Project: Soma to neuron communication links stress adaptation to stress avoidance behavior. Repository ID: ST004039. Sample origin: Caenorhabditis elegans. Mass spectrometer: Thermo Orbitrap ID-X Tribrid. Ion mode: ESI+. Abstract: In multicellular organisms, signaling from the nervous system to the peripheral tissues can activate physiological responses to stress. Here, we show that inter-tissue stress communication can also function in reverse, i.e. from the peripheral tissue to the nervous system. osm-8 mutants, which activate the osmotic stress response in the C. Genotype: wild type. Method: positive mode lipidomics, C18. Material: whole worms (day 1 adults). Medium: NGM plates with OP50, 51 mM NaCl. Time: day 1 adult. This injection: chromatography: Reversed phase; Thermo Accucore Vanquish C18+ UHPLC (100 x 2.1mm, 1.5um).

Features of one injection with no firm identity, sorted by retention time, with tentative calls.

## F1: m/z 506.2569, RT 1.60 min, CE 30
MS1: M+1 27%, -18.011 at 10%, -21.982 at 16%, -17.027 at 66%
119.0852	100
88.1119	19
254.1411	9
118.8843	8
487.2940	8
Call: Fragments with one fitting formula: 119.0852 C9H11+, 88.1119 C5H14N+. Candidate ion formulas, none certain: C27H40NO6S+ (score 0.29, explains 76%).

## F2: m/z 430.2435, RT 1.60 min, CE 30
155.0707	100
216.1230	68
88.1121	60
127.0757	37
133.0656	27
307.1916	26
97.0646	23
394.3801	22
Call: Best ion formula, uncertain: C21H36NO8+. The spectrum may be mixed.
Annotated peaks: m/z 97.0646 C6H9O+; m/z 127.0757 C7H11O2+; m/z 155.0707 C8H11O3+; m/z 216.1230 C10H18NO4+

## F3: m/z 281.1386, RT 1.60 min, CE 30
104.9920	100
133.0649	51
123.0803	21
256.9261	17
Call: Best ion formula, uncertain: C15H21O5+. A better scan would help confirm this. The spectrum may be mixed.

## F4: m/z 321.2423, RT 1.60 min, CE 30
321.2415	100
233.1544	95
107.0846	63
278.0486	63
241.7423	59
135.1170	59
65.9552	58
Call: Ion formula C20H33O3+; adduct and structure open. The spectrum may be mixed.

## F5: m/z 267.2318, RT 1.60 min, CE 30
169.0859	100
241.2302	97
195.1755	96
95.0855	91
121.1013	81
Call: Ion formula C17H31O2+; adduct and structure open. A better scan would help confirm this. The spectrum may be mixed.

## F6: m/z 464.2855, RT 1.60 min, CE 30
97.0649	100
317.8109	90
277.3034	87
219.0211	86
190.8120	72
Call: Best ion formula, uncertain: C22H42NO9+. This ion alone may not settle the call. Some main peaks are unassigned, so the spectrum may be mixed. The spectrum may be mixed.

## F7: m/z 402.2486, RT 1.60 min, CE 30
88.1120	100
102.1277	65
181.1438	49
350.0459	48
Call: Best ion formula, uncertain: C20H36NO7+. This ion alone may not settle the call. The spectrum may be mixed.
Annotated peaks: m/z 88.1120 C5H14N+; m/z 102.1277 C6H16N+

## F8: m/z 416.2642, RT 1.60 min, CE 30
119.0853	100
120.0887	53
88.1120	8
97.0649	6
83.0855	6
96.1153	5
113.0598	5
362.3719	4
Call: Fragments with one fitting formula: 119.0853 C9H11+, 113.0598 C6H9O2+, 97.0649 C6H9O+, 88.1120 C5H14N+, 83.0855 C6H11+. The spectrum may be mixed.

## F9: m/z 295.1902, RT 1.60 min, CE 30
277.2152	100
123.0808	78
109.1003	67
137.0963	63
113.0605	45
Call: Best ion formula, uncertain: C17H27O4+. The spectrum may be mixed.
Annotated peaks: m/z 109.1003 C8H13+ loss of C9H14O4; m/z 123.0808 C8H11O+ loss of C9H16O3; m/z 137.0963 C9H13O+ loss of C8H14O3

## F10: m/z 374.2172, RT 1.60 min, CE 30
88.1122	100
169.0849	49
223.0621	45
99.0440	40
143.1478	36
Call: Best ion formula, uncertain: C18H32NO7+. The spectrum may be mixed.
Annotated peaks: m/z 88.1122 C5H14N+; m/z 99.0440 C5H7O2+; m/z 169.0849 C9H13O3+

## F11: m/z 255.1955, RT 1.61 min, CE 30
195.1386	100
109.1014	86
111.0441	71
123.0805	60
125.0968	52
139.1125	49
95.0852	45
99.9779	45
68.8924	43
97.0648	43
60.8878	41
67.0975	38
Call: Best ion formula, uncertain: C15H27O3+. The spectrum may be mixed.
Annotated peaks: m/z 95.0852 C7H11+ loss of C8H16O3; m/z 97.0648 C6H9O+ loss of C9H18O2; m/z 109.1014 C8H13+ loss of C7H14O3; m/z 111.0441 C6H7O2+ loss of C9H20O; m/z 123.0805 C8H11O+ loss of C7H16O2; m/z 125.0968 C8H13O+ loss of C7H14O2

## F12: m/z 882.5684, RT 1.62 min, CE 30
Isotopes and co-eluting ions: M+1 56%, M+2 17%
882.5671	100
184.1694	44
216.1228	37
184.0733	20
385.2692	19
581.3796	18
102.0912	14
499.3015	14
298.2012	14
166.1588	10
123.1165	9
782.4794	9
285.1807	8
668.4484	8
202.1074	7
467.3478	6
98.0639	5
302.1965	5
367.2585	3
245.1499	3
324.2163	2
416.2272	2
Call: Fragments with one fitting formula: 166.1588 C11H20N+, 123.1165 C9H15+, 102.0912 C5H12NO+.

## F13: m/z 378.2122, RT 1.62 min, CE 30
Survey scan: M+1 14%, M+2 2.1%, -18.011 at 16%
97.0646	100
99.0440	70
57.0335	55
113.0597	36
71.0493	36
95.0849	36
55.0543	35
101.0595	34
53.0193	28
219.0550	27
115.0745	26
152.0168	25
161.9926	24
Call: C17H32NO8+; most likely C17H28O8 as [M+NH4]+. No structure assigned.
Ranked candidates for C17H28O8 [M+NH4]+: C(OCC(COCC1CO1)(COCC1CO1)COCC1CO1)C1CO1: 0.28; CCC(=O)OCC(COC(=O)CC)(COC(=O)CC)COC(=O)CC: 0.05; other: 0.67
Annotated peaks: m/z 55.0543 C4H7+; m/z 57.0335 C3H5O+; m/z 71.0493 C4H7O+; m/z 95.0849 C7H11+; m/z 97.0646 C6H9O+; m/z 99.0440 C5H7O2+; m/z 101.0595 C5H9O2+; m/z 113.0597 C6H9O2+; m/z 115.0745 C6H11O2+

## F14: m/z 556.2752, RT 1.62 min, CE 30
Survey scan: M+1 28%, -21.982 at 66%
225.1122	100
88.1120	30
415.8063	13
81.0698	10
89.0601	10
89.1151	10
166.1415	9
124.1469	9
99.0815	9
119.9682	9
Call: Best ion formula, uncertain: C27H42NO11+.
Annotated peaks: m/z 81.0698 C6H9+; m/z 89.0601 C4H9O2+; m/z 225.1122 C12H17O4+

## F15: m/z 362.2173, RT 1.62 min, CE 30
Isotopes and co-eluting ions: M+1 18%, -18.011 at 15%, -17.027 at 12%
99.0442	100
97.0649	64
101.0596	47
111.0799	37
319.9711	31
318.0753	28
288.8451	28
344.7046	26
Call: Best ion formula, uncertain: C17H32NO7+.
Ranked candidates for C17H28O7 [M+NH4]+: [6-oxo-6-(2-prop-2-enoyloxyethoxy)hexyl] 6-hydroxyhexanoate, C=CC(=O)OCCOC(=O)CCCCCOC(=O)CCCCCO: 0.39; other: 0.61
Annotated peaks: m/z 97.0649 C6H9O+; m/z 99.0442 C5H7O2+; m/z 101.0596 C5H9O2+; m/z 111.0799 C7H11O+

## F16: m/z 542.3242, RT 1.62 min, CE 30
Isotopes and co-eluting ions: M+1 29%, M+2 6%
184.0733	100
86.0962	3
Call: Ion formula C28H49NO7P+; adduct and structure open.
Annotated peaks: m/z 184.0733 C5H15NO4P+

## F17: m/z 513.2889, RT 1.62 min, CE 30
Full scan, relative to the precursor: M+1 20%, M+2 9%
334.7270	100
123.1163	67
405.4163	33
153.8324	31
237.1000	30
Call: Best ion formula, uncertain: C26H42NO9+. What was isolated is the M+1 isotope of that ion.

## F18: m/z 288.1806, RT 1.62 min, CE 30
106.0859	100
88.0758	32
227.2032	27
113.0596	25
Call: Ion formula C14H26NO5+; adduct and structure open. A better scan would help confirm this. The spectrum may be mixed.
Annotated peaks: m/z 88.0758 C4H10NO+; m/z 106.0859 C4H12NO2+ loss of C10H14O3; m/z 113.0596 C6H9O2+ loss of C8H17NO3

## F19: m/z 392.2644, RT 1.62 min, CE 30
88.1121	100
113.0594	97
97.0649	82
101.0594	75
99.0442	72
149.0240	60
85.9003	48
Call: Best ion formula, uncertain: C19H38NO7+. The spectrum may be mixed.
Annotated peaks: m/z 88.1121 C5H14N+; m/z 97.0649 C6H9O+; m/z 99.0442 C5H7O2+; m/z 101.0594 C5H9O2+; m/z 113.0594 C6H9O2+; m/z 149.0240 C8H5O3+

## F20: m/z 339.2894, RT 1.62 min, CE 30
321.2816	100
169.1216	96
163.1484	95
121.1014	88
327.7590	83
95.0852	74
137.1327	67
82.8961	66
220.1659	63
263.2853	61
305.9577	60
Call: Best ion formula, uncertain: C21H39O3+. The spectrum may be mixed.

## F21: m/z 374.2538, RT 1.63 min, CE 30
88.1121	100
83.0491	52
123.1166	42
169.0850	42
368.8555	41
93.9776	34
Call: Best ion formula, uncertain: C19H36NO6+. A better scan would help confirm this. The spectrum may be mixed.
Annotated peaks: m/z 83.0491 C5H7O+; m/z 88.1121 C5H14N+; m/z 123.1166 C9H15+; m/z 169.0850 C9H13O3+

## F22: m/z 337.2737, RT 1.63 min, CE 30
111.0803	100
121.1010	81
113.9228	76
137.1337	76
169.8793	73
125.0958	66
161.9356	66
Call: Best ion formula, uncertain: C21H37O3+. The spectrum may be mixed.
